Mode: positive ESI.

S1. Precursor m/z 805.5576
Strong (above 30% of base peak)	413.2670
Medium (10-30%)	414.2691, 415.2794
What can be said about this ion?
[M+Na]+ of C48H78O8; a weak lead is CC(CCC(=O)O)C1CCC2C3C(O)CC4CC(OC(=O)CCC(C)C5CCC6C7C(O)CC8CC(O)CCC8(C)C7CC(O)C56C)CCC4(C)C3CCC12C or something close to it. Another ion of the same compound would help confirm this. RT = 4.2 min.
Peak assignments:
  415.2794: C24H40NaO4+

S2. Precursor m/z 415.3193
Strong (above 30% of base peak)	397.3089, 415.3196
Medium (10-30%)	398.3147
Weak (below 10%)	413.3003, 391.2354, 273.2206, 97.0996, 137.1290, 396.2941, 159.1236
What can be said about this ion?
C27H43O3+; most likely C27H42O3 as [M+H]+. No structure assigned. Likely class: Steroids and steroid derivatives. RT = 4.3 min.
Structure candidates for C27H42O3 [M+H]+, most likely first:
  delta7-Dafachronic acid, CC(CCCC(C)C1CCC2C3=CCC4CC(=O)CCC4(C)C3CCC21C)C(=O)O, p=47%
  not listed, p=53%
Peak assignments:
  415.3196: C27H43O3+ (precursor)
  397.3089: C27H41O2+ loss of H2O
  273.2206: C19H29O+

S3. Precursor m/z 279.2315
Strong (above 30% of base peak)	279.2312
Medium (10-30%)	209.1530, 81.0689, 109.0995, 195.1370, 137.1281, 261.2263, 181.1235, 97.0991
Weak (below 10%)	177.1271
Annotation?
Ion formula C18H31O2+; adduct and structure open. RT = 4.7 min

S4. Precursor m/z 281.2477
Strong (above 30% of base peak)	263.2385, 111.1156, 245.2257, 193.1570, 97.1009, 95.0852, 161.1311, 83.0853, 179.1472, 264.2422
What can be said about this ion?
Ion formula C18H33O2+; adduct and structure open. A better scan would help confirm this. RT = 5.0 min

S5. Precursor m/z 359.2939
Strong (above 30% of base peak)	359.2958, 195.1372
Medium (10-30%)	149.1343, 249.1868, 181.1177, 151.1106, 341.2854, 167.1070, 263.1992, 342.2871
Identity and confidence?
[M+H-H2O]+ of C24H40O3; a weak lead is Lithocholic acid, CC(CCC(=O)O)C1CCC2C3CCC4CC(O)CCC4(C)C3CCC12C or something close to it. RT = 5.1 min

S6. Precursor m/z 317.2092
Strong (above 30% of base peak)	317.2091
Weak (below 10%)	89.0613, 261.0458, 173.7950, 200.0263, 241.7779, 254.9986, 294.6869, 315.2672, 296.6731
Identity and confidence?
Ion formula probably C18H30NaO3+. Another ion of the same compound would help confirm this. RT = 5.1 min

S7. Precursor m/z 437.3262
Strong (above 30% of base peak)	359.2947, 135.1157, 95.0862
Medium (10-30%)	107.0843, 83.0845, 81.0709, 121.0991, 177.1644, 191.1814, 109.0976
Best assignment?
Ion formula probably C26H45O5+. RT = 5.2 min.
Structure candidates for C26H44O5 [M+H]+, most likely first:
  C=CC(C)(CCC1C(C)=CCC2C(C)(C)CCCC12C)OC1OC(C)C(O)C(O)C1O, p=15%
  CCCCCCCCC=CCCCCCCCC=C1CC(CO)(COC(C)=O)OC1=O, p=13%
  not listed, p=72%
Peak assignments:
  359.2947: C24H39O2+ loss of C2H6O3
  177.1644: C13H21+
  135.1157: C10H15+
  95.0862: C7H11+
  83.0845: C6H11+

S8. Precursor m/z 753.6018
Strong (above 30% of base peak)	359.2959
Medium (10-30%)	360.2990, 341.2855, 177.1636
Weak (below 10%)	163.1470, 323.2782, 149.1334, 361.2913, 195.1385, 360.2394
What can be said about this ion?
Ion formula C48H81O6+; adduct and structure open. RT = 5.2 min

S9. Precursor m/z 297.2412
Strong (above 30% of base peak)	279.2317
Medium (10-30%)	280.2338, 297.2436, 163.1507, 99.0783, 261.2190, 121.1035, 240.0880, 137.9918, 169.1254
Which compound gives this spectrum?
Ion formula probably C18H33O3+. Some main peaks are unassigned, so the spectrum may be mixed. RT = 5.3 min

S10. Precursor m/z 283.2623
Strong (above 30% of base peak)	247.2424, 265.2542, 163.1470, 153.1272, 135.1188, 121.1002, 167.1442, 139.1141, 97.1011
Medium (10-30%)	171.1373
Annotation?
Ion formula C18H35O2+; adduct and structure open. RT = 5.4 min

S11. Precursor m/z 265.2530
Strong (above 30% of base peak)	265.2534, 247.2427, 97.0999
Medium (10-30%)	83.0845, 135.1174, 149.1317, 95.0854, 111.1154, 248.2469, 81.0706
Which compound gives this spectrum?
Ion formula C18H33O+; adduct and structure open. RT = 5.4 min.
Peak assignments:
  265.2534: C18H33O+ (precursor)
  247.2427: C18H31+ loss of H2O
  149.1317: C11H17+
  135.1174: C10H15+
  95.0854: C7H11+
  83.0845: C6H11+
  81.0706: C6H9+

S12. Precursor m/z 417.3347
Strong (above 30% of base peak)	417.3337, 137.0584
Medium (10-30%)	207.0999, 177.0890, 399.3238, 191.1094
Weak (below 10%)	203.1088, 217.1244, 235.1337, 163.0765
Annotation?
Ion formula probably C27H45O3+. RT = 5.5 min

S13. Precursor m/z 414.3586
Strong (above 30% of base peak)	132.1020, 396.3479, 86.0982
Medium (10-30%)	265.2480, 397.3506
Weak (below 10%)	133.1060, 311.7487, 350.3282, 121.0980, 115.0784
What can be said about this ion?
Ion formula probably C24H48NO4+. A better scan would help confirm this. RT = 5.6 min.
Peak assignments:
  396.3479: C24H46NO3+ loss of H2O
  132.1020: C6H14NO2+

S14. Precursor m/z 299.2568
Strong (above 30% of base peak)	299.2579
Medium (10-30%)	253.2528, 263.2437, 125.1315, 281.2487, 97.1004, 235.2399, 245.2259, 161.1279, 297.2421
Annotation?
Ion formula probably C18H35O3+. RT = 5.6 min

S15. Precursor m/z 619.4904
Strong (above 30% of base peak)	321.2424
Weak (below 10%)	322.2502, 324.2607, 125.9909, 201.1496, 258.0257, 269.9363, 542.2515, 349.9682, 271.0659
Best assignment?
Ion formula probably C36H68NaO6+. Another ion of the same compound would help confirm this. RT = 5.7 min.
Peak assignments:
  321.2424: C20H33O3+

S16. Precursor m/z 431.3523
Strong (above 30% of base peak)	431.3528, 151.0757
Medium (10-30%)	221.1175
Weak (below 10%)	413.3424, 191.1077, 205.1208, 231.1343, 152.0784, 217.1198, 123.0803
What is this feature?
C28H47O3+; most likely C28H46O3 as [M+H]+. No structure assigned. RT = 5.8 min.
Structure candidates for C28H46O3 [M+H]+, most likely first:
  Cc1c(O)cc2c(c1C)OC(C)(C(=O)CCC(C)CCCC(C)CCCC(C)C)CC2 (in silico), p=8%
  Cc1c(O)cc2c(c1C)OC(C)(CCCC(C)CCCC(C)CCCC(C)C)CC2=O, p=4%
  not listed, p=88%
Peak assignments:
  431.3528: C28H47O3+ (precursor)
  413.3424: C28H45O2+ loss of H2O
  221.1175: C13H17O3+
  205.1208: C13H17O2+
  151.0757: C9H11O2+
  123.0803: C8H11O+

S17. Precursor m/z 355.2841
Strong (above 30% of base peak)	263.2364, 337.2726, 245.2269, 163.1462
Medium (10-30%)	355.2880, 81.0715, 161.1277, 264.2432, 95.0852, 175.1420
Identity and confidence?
Likely the lipid MG 18:2 (C21H38O4, [M+H]+). RT = 5.9 min.
Peak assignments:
  337.2726: C21H37O3+ loss of H2O
  263.2364: C18H31O+ loss of C3H8O3
  245.2269: C18H29+
  95.0852: C7H11+

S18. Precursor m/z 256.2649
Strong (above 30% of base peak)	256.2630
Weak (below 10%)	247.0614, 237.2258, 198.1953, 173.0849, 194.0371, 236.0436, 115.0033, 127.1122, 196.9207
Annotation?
Ion formula probably C16H34NO+. A better scan would help confirm this. RT = 6.2 min

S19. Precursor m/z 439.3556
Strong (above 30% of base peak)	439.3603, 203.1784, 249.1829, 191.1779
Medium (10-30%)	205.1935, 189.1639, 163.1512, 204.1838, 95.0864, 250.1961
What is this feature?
No annotation. RT = 6.2 min

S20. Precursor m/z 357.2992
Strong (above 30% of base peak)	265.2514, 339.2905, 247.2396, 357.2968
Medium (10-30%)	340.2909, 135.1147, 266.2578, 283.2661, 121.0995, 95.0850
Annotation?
Ion formula C21H41O4+; adduct and structure open. A better scan would help confirm this. RT = 6.4 min.
Peak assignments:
  357.2968: C21H41O4+ (precursor)
  339.2905: C21H39O3+ loss of H2O
  265.2514: C18H33O+ loss of C3H8O3
  95.0850: C7H11+

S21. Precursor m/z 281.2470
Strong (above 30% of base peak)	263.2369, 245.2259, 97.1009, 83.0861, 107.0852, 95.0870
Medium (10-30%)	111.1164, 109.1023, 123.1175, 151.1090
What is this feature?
C18H33O2+; most likely C18H32O2 as [M+H]+. No structure assigned. Likely class: Fatty Acyls. RT = 6.4 min.
Peak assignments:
  263.2369: C18H31O+ loss of H2O
  245.2259: C18H29+ loss of 2 H2O
  123.1175: C9H15+
  111.1164: C8H15+
  107.0852: C8H11+
  97.1009: C7H13+
  83.0861: C6H11+

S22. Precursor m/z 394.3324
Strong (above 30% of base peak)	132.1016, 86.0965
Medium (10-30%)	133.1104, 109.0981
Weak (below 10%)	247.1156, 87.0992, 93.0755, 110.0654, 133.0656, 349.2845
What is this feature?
Tentatively the lipid FA 18:2 amide of leucine (C24H43NO3, [M+H]+). A better scan would help confirm this. RT = 6.5 min.
Peak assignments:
  132.1016: C6H14NO2+
  86.0965: C5H12N+

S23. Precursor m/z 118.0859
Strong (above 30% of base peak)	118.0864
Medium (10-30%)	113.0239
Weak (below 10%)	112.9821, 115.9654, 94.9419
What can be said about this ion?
Ion formula probably C5H12NO2+. RT = 6.5 min

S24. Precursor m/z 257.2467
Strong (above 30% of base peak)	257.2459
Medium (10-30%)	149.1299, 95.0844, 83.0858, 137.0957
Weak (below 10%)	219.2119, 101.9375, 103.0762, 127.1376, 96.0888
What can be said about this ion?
Ion formula C16H33O2+; adduct and structure open. A better scan would help confirm this. RT = 6.8 min

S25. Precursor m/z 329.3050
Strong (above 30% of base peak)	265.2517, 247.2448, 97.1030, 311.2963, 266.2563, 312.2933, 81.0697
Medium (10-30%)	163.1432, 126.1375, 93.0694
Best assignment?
Ion formula C20H41O3+; adduct and structure open. A better scan would help confirm this. Some main peaks are unassigned, so the spectrum may be mixed. RT = 6.9 min

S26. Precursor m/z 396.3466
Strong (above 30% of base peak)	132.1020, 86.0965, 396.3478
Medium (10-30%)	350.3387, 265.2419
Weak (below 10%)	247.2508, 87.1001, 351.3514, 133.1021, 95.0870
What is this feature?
Tentatively the lipid FA 18:1 amide of leucine (C24H45NO3, [M+H]+). A better scan would help confirm this. RT = 6.9 min.
Peak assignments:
  396.3478: C24H46NO3+ (precursor)
  132.1020: C6H14NO2+
  86.0965: C5H12N+

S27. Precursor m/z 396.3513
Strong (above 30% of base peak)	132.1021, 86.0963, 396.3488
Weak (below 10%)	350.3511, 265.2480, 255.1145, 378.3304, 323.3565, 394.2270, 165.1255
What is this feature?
Low-mass fragments fit 132.1021 C6H14NO2+, 86.0963 C5H12N+. Commonly read as 86.0963 (leucine or isoleucine immonium), though other structures fit. RT = 6.9 min

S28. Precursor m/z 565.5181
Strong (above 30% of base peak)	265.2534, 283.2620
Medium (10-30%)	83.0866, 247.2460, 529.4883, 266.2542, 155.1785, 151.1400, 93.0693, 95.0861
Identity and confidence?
Ion formula C36H69O4+; adduct and structure open. RT = 7.0 min

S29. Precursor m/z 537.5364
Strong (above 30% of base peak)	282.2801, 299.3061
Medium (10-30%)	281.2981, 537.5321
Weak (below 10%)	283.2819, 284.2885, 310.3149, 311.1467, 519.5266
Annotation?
[M+H]+ of C34H68N2O2; a weak lead is N-[2-(hexadecanoylamino)ethyl]hexadecanamide, CCCCCCCCCCCCCCCC(=O)NCCNC(=O)CCCCCCCCCCCCCCC or something close to it. A better scan would help confirm this. RT = 7.5 min.
Structure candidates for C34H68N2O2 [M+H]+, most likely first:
  N-[2-(hexadecanoylamino)ethyl]hexadecanamide, CCCCCCCCCCCCCCCC(=O)NCCNC(=O)CCCCCCCCCCCCCCC, p=63%
  not listed, p=37%
Peak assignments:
  537.5321: C34H69N2O2+ (precursor)
  299.3061: C18H39N2O+
  282.2801: C18H36NO+

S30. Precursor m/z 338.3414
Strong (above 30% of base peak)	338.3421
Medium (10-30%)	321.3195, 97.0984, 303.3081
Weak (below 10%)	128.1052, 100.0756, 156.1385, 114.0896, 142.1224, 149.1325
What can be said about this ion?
Ion formula C22H44NO+; adduct and structure open. RT = 7.8 min

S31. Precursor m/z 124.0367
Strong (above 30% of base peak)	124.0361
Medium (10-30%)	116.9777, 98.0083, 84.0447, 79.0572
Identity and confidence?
Ion formula probably C4H7NNaO2+. A better scan would help confirm this. RT = 8.0 min

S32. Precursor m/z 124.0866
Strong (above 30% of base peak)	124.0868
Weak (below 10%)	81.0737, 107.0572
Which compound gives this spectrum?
Ion formula C6H10N3+; adduct and structure open. A better scan would help confirm this. RT = 8.7 min

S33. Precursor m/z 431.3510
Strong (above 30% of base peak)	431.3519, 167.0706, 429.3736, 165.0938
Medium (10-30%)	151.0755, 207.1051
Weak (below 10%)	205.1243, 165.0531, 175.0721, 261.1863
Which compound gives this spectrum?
Ion formula probably C28H47O3+. RT = 8.8 min

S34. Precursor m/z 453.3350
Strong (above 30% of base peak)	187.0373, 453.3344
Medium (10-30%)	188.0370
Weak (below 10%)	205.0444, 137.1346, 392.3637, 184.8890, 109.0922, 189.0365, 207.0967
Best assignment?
Ion formula probably C30H45O3+. A better scan would help confirm this. RT = 8.8 min

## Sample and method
Organism: Homo sapiens
Mass spectrometer: maXis
Method: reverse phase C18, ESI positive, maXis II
Extract: methanol-water (1:1)
Clinical group: healthy
Material: feces
Study: twin study
